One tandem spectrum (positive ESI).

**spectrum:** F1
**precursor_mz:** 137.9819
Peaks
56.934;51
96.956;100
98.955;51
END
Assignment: Likely inorganic or metal-containing ion. It comes off at 3 s. CE 15.

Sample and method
Acquired on: Waters SYNAPT G2-S
